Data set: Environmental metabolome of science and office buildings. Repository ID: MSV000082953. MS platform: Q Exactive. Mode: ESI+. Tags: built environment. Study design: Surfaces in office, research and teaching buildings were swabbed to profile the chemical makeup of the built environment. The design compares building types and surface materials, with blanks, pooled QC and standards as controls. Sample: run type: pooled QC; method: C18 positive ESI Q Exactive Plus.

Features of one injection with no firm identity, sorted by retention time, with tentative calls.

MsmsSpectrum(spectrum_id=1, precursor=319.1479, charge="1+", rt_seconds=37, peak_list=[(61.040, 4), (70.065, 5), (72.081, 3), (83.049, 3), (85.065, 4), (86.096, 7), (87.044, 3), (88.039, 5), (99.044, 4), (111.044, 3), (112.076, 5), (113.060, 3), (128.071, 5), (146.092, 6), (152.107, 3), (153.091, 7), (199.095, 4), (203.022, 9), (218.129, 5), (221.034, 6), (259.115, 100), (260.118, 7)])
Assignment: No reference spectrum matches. No confident formula. Fragments with one fitting formula: 146.092 C5H12N3O2+, 86.096 C5H12N+.

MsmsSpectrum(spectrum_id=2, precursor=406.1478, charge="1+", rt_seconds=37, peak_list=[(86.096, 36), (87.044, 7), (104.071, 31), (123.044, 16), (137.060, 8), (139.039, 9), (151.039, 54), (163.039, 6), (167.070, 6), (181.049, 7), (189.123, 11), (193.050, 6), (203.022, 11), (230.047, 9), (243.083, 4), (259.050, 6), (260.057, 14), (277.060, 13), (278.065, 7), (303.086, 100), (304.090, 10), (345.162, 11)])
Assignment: Likely formula C20H23NO8 ([M+H]+, ion C20H24NO8+). Class: Flavonoids. Confidence 0.90.
Assigned peaks: 86.096: C5H12N+; 87.044: C4H7O2+; 104.071: C4H10NO2+; 123.044: C7H7O2+; 137.060: C8H9O2+; 139.039: C7H7O3+; 151.039: C8H7O3+; 163.039: C9H7O3+; 167.070: C9H11O3+; 181.049: C9H9O4+; 193.050: C10H9O4+; 278.065: C13H12NO6+; 303.086: C16H15O6+
Possible structures for C20H23NO8 [M+H]+ (probability): O=C(O)CCCNCc1c(O)cc(O)c2c1OC(c1ccc(O)c(O)c1)C(O)C2 (in silico) (0.20); not listed (0.80)

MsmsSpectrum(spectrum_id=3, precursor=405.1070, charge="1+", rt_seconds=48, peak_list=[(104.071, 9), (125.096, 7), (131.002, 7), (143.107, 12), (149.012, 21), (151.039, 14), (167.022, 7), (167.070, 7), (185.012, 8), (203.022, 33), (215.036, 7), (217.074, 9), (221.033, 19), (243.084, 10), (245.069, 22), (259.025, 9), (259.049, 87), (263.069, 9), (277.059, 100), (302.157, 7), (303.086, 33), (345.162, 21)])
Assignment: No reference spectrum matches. Tentative formulas, best first: C14H21N4O8S+, score 0.39. Neutral losses: C6H10O4 to 259.049. Fragments with one fitting formula: 143.107 C8H15O2+, 125.096 C8H13O+, 104.071 C4H10NO2+.

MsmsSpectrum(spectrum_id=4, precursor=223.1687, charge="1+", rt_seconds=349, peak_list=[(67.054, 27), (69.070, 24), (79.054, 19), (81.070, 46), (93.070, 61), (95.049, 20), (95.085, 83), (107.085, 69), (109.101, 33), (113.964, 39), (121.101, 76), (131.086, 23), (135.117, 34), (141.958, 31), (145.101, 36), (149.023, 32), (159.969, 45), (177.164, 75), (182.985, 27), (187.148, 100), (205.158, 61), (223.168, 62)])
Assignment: [M+H]+ of C14H22O2; best candidate, uncertain: 14-methyl-1-oxacyclotetradeca-3,5-dien-2-one, CC1CCCCCCCC=CC=CC(=O)O1. Confidence 0.63.
Assigned peaks: 67.054: C5H7+; 69.070: C5H9+; 79.054: C6H7+; 81.070: C6H9+; 93.070: C7H9+; 95.049: C6H7O+; 95.085: C7H11+; 107.085: C8H11+; 109.101: C8H13+; 121.101: C9H13+; 135.117: C10H15+ (loss of C4H8O2); 145.101: C11H13+ (loss of C3H10O2); 177.164: C13H21+ (loss of CH2O2); 187.148: C14H19+ (loss of 2 H2O); 205.158: C14H21O+ (loss of H2O); 223.168: precursor
Possible structures for C14H22O2 [M+H]+ (probability): 14-methyl-1-oxacyclotetradeca-3,5-dien-2-one, CC1CCCCCCCC=CC=CC(=O)O1 (0.63); 1-oxacyclopentadeca-3,12-dien-2-one, O=C1C=CCCCCCCCC=CCCO1 (0.06); 3-methylidene-1-oxaspiro[4.9]tetradecan-2-one, C=C1CC2(CCCCCCCCC2)OC1=O (0.04); not listed (0.27)

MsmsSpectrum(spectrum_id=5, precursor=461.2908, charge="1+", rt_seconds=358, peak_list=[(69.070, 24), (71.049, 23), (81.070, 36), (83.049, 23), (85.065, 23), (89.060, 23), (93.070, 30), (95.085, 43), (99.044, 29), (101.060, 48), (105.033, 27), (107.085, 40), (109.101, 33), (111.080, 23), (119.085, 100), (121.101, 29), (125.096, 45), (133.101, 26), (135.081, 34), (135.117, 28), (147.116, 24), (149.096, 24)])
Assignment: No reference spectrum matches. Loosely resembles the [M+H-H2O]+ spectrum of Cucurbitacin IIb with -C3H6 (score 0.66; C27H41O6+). Tentative formulas, best first: C28H37N4O2+, score 0.51; C27H41O6+, score 0.15. If right, neutral C28H36N4O2, [M+H]+. If C28H37N4O2+: assigned ions: 149.096 C10H13O+, 147.116 C11H15+, 135.117 C10H15+, 135.081 C9H11O+, 133.101 C10H13+, 125.096 C8H13O+, 121.101 C9H13+, 119.085 C9H11+, 111.080 C7H11O+, 109.101 C8H13+, 107.085 C8H11+, 105.033 C7H5O+, 101.060 C5H9O2+, 99.044 C5H7O2+, 95.085 C7H11+, 93.070 C7H9+, 85.065 C5H9O+, 83.049 C5H7O+, 81.070 C6H9+, 71.049 C4H7O+, 69.070 C5H9+.

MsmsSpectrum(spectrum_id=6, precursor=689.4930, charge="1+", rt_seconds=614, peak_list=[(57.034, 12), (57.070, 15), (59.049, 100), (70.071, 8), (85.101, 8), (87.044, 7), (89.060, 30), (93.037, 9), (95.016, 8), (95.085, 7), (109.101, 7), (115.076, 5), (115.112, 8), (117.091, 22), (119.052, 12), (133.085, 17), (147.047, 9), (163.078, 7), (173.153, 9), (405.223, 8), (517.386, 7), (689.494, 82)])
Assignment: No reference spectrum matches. No confident formula. Fragments with one fitting formula: 133.085 C6H13O3+, 117.091 C6H13O2+, 115.112 C7H15O+, 115.076 C6H11O2+, 109.101 C8H13+, 95.085 C7H11+, 89.060 C4H9O2+, 87.044 C4H7O2+, 85.101 C6H13+, 59.049 C3H7O+, 57.070 C4H9+, 57.034 C3H5O+.

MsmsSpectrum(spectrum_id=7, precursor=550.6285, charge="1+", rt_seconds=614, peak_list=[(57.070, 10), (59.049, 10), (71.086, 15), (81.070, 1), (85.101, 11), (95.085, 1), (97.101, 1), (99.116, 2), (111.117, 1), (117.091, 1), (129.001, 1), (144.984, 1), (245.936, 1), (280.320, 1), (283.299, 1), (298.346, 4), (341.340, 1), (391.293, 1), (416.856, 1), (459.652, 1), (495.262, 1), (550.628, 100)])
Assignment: Best ion formula, uncertain: C38H80N+. Confidence 0.81.
Assigned peaks: 57.070: C4H9+; 71.086: C5H11+; 85.101: C6H13+; 97.101: C7H13+; 99.116: C7H15+; 111.117: C8H15+; 298.346: C20H44N+; 550.628: precursor
Possible structures for C38H79N [M+H]+ (probability): N,N-dimethylhexatriacontan-1-amine, CCCCCCCCCCCCCCCCCCCCCCCCCCCCCCCCCCCCN(C)C (0.13); not listed (0.87)

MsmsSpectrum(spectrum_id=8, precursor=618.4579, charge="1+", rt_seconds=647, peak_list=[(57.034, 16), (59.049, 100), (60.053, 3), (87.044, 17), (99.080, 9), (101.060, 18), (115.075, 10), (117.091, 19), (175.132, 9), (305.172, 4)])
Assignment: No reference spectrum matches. Tentative formulas, best first: C33H64NO9+, score 0.29. Fragments with one fitting formula: 117.091 C6H13O2+, 115.075 C6H11O2+, 101.060 C5H9O2+, 99.080 C6H11O+, 87.044 C4H7O2+, 59.049 C3H7O+, 57.034 C3H5O+.
